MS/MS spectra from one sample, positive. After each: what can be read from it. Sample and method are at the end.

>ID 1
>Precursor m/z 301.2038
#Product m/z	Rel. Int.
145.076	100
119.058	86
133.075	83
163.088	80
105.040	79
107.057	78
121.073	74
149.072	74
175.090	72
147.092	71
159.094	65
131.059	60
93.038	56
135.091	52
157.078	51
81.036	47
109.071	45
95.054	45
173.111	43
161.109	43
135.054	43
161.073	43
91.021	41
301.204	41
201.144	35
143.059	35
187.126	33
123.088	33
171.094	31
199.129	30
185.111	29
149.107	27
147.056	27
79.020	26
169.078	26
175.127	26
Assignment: By mass alone: 149.107 C9H13N2+, 147.092 C9H11N2+, 145.076 C9H9N2+, 135.091 C8H11N2+. Formula: undetermined. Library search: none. Observed at 6.8 min.

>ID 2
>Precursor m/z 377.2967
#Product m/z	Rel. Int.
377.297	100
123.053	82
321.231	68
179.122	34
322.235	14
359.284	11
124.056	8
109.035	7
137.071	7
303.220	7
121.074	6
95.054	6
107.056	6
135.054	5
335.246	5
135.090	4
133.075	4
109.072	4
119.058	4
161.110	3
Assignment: Losses from the precursor: H2O to 359.284. By mass alone: 137.071 C7H9N2O+. Formula: undetermined. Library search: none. Observed at 7.0 min.

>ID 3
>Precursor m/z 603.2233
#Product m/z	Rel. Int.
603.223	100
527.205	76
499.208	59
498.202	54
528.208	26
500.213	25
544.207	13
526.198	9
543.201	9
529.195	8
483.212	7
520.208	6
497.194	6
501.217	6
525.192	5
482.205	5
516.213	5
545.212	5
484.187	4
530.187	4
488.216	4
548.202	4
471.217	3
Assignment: Losses from the precursor: C2H4O2 to 543.201. Tentative formulas, best first: C33H30F3N4O4+, score 0.10. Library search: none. Observed at 7.2 min.

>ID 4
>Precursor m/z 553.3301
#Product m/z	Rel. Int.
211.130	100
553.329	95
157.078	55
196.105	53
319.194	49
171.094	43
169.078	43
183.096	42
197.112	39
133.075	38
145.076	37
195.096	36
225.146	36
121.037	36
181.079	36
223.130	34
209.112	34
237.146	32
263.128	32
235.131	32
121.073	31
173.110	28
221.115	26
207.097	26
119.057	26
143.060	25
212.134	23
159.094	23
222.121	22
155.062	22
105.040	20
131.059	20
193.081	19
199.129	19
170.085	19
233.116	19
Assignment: By mass alone: 145.076 C9H9N2+, 143.060 C9H7N2+. Formula: undetermined. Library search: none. Observed at 7.3 min.

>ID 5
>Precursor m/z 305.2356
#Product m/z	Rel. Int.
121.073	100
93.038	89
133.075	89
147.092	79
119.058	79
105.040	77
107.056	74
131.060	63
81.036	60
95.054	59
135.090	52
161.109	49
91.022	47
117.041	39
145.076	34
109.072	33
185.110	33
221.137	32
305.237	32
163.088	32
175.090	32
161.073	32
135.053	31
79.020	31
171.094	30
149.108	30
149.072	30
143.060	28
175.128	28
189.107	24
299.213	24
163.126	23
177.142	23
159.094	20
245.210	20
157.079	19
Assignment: By mass alone: 149.108 C9H13N2+, 147.092 C9H11N2+, 145.076 C9H9N2+. Formula: undetermined. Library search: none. Observed at 7.2 min.

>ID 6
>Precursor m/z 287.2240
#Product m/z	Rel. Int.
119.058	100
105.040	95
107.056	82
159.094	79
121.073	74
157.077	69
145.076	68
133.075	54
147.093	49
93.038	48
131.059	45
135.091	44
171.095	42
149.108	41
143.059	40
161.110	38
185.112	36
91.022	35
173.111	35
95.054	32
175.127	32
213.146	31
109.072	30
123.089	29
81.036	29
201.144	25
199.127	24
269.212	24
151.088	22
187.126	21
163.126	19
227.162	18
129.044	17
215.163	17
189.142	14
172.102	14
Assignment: Losses from the precursor: H2O to 269.212. By mass alone: 145.076 C9H9N2+, 135.091 C8H11N2+. Formula: undetermined. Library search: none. Observed at 6.7 min.

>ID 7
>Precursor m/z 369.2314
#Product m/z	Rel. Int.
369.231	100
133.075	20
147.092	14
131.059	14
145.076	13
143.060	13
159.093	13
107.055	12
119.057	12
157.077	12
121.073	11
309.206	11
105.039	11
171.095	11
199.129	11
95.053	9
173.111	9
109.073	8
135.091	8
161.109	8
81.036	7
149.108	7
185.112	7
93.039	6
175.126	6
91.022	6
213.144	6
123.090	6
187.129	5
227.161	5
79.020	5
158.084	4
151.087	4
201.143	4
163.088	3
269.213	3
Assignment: By mass alone: 151.087 C8H11N2O+, 149.108 C9H13N2+, 145.076 C9H9N2+, 143.060 C9H7N2+. Formula: undetermined. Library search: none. Observed at 6.6 min.

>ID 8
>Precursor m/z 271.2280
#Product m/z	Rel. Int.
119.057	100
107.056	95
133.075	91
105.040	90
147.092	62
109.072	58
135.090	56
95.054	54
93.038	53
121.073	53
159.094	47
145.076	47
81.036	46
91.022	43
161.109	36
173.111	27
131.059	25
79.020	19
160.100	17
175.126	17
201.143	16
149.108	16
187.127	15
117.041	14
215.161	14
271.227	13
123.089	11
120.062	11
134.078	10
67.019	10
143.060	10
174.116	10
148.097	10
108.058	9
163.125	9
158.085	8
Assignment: Formula: undetermined. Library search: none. Observed at 6.9 min.

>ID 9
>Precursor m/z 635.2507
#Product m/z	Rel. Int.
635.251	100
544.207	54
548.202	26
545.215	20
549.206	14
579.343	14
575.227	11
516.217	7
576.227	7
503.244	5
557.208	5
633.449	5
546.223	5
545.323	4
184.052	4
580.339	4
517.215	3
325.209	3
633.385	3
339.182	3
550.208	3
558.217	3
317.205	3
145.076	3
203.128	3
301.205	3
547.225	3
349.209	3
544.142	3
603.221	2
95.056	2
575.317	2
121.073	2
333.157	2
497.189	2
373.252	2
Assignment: Losses from the precursor: C2H4O2 to 575.227. By mass alone: 145.076 C9H9N2+. Formula: undetermined. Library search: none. Observed at 7.3 min.

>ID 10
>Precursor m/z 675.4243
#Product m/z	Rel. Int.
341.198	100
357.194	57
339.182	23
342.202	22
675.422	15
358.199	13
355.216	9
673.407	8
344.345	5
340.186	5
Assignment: Tentative composition C42H59O7+. This scan alone may not settle the call. Observed at 6.8 min.

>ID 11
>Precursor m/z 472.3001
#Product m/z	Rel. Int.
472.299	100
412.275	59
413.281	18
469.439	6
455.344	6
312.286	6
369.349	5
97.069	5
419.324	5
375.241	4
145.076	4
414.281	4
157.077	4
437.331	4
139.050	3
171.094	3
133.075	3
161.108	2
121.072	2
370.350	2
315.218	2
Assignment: By mass alone: 145.076 C9H9N2+, 139.050 C6H7N2O2+. Formula: undetermined. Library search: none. Observed at 7.1 min.

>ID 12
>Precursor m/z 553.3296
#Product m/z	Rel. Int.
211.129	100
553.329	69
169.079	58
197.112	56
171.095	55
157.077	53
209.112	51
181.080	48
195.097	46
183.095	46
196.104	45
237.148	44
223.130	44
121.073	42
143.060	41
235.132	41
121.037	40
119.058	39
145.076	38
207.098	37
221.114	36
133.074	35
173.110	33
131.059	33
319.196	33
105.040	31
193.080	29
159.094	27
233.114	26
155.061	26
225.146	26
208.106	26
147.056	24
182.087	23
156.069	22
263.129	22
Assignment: By mass alone: 145.076 C9H9N2+, 143.060 C9H7N2+. Formula: undetermined. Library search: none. Observed at 6.9 min.

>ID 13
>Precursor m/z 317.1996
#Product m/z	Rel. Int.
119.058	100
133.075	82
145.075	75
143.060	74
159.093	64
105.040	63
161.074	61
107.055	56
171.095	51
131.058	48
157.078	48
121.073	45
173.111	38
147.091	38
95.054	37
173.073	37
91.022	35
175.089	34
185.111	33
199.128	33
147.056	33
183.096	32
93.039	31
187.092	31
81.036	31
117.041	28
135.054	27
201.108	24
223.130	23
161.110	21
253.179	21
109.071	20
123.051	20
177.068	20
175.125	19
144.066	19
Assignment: By mass alone: 147.091 C9H11N2+, 143.060 C9H7N2+. Formula: undetermined. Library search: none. Observed at 7.1 min.

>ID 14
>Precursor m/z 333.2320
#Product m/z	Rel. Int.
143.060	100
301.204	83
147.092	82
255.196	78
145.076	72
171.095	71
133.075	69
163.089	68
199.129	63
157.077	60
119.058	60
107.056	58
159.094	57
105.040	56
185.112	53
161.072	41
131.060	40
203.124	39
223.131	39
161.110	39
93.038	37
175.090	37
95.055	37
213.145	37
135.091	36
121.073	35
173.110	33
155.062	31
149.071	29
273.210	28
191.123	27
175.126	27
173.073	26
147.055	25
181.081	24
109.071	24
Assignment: Losses from the precursor: C2H4O2 to 273.210. By mass alone: 147.092 C9H11N2+, 145.076 C9H9N2+, 143.060 C9H7N2+, 131.060 C8H7N2+. Formula: undetermined. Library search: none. Observed at 6.7 min.

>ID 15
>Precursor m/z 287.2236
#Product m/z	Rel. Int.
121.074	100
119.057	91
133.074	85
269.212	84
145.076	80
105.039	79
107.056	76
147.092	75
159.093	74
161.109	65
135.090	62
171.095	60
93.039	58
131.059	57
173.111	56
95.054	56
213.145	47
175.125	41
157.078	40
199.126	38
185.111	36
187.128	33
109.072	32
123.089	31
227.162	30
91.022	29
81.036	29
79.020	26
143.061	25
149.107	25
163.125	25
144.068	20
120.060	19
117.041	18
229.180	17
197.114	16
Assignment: Losses from the precursor: H2O to 269.212. By mass alone: 149.107 C9H13N2+, 147.092 C9H11N2+, 145.076 C9H9N2+. Formula: undetermined. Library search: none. Observed at 7.1 min.

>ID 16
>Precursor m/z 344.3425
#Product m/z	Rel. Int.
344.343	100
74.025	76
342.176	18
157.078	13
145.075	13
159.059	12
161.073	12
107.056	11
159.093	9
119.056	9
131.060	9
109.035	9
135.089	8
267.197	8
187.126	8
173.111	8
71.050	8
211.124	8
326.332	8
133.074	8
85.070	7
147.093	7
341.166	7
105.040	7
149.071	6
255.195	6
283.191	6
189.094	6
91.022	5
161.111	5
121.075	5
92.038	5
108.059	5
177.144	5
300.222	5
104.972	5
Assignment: Losses from the precursor: H2O to 326.332. By mass alone: 131.060 C8H7N2+, 121.075 C7H9N2+, 71.050 C4H7O+. Formula: undetermined. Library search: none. Observed at 6.8 min.

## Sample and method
Organism or sample type: Sarcophyton glaucum
MS platform: maXis
Sample: extract: dichloromethane-methanol (1:1); material: soft coral crude extract; strain: S. glaucum clade F; method: C18 reverse phase, ESI positive, maXis; latitude and longitude as deposited: 7.31 N, 134.52 E; setting: KB Channel
Data set: Sarcophyton coral samples from Palau
Tags: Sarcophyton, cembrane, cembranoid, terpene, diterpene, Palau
